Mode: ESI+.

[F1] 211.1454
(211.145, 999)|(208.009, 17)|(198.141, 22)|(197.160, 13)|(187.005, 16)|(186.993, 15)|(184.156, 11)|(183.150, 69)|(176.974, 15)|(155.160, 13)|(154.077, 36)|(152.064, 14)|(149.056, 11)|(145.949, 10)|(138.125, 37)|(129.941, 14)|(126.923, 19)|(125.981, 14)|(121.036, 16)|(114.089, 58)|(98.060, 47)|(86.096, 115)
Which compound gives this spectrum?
Tentatively Cyclo(proline-leucine), CC(C)CC1NC(=O)C2CCCN2C1=O or a related isomer (C11H18N2O2, [M+H]+). Eluted at 12.5 min.

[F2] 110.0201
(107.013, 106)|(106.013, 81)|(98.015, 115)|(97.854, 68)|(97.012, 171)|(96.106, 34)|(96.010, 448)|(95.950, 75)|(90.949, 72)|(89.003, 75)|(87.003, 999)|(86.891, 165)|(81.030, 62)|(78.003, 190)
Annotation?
Probably not a sample metabolite as such: magnesium adduct ion, MgC2H4N3O+. This scan alone may not settle the call. Confidence 0.88. Eluted at 12.7 min.

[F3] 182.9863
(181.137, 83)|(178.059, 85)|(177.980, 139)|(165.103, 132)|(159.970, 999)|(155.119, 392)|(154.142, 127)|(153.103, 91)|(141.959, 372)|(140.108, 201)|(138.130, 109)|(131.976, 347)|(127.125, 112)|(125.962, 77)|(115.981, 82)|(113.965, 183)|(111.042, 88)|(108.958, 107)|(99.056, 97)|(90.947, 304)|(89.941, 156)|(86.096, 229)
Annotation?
No confident match or formula. Eluted at 12.8 min.

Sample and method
Source given for the study: Homo sapiens
Acquired on: maXis
Setting: anaerobic
Medium: reinforced clostridial medium
Extract: SPE, 100% methanol elution
Strain: Actinomyces viscosus C505
Material: culture supernatant
Method: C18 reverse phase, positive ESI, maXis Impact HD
Title: HMP cultures full set
